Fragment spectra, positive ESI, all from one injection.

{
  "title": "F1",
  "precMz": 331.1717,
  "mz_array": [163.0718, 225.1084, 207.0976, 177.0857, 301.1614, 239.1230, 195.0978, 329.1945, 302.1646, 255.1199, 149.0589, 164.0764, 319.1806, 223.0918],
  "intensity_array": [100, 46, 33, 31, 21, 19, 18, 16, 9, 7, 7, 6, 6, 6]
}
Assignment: Tentative composition C12H23N6O5+. A better scan would help confirm this. Confidence 0.76. tR 255 s.
Chance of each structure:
COCN(COC)c1nc(NC=O)nc(N(COC)COC)n1 as [M+H]+: 0.06
COCN(CO)c1nc(N(CO)COC)nc(N(CO)COC)n1 as [M+H-H2O]+: 0.04
COCN(CO)c1nc(N(CO)CO)nc(N(COC)COC)n1 as [M+H-H2O]+: 0.03
none of these: 0.87
Assigned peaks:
163.0718 = C6H7N6+
177.0857 = C6H13N2O4+
195.0978 = C7H11N6O+
225.1084 = C8H13N6O2+
239.1230 = C9H15N6O2+ (loss of C3H8O3)

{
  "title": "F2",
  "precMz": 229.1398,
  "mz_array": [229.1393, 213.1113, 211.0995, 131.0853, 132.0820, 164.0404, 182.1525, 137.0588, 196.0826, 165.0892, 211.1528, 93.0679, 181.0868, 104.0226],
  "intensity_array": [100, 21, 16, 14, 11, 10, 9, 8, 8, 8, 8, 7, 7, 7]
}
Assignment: Tentative composition C10H22NaO4+. Another ion of the same compound would help confirm this. tR 255 s.

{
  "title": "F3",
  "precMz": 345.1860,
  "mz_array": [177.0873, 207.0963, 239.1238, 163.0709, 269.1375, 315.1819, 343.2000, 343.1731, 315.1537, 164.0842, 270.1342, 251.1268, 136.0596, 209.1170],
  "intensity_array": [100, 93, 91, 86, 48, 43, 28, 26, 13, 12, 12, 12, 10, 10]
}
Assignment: Unknown. tR 256 s.

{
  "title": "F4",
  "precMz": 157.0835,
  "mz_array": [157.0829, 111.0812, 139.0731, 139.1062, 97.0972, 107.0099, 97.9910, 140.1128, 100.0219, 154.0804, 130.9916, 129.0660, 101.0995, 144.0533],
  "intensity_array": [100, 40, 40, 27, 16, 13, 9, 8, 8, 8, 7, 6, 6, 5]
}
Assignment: Tentative composition C6H14NaO3+. A better scan would help confirm this. tR 256 s.

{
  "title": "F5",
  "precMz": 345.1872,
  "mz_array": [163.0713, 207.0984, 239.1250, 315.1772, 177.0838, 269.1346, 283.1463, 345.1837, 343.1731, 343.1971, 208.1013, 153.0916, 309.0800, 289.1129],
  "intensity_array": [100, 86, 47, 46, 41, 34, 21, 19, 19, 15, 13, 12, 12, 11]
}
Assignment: Tentative composition C13H25N6O5+. Another ion of the same compound would help confirm this. Confidence 0.56. tR 257 s.
Assigned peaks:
163.0713 = C6H7N6+
207.0984 = C10H13N3O2+•
239.1250 = C11H17N3O3+•
269.1346 = C10H17N6O3+ (loss of C3H8O2)
345.1837 = C13H25N6O5+ (precursor)

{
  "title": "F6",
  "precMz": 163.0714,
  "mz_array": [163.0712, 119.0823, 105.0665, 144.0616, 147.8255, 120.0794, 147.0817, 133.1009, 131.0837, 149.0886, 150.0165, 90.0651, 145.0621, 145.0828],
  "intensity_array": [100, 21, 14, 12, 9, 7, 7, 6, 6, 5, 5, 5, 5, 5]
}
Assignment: Tentative composition C5H11N2O4+. Possibly formed in the source. tR 257 s.

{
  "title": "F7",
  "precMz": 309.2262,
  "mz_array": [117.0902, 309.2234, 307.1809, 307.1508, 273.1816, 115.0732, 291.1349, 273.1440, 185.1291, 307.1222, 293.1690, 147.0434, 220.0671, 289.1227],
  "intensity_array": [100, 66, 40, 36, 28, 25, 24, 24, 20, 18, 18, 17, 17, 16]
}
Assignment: Small ions: 117.0902 C6H13O2+. tR 258 s.

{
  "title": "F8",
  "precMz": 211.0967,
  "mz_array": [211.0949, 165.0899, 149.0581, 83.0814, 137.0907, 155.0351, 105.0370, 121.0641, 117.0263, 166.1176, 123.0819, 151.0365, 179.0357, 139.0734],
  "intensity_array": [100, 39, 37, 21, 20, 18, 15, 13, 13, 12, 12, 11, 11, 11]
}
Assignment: Tentative composition C11H15O4+. tR 258 s.

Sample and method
Species named by the depositors: Sediment community
Acquired on: maXis
Method: maXis
Extract: ethyl acetate
Material: sediment extract
Dataset: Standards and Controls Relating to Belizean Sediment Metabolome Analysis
Keywords: Sediment metabolome
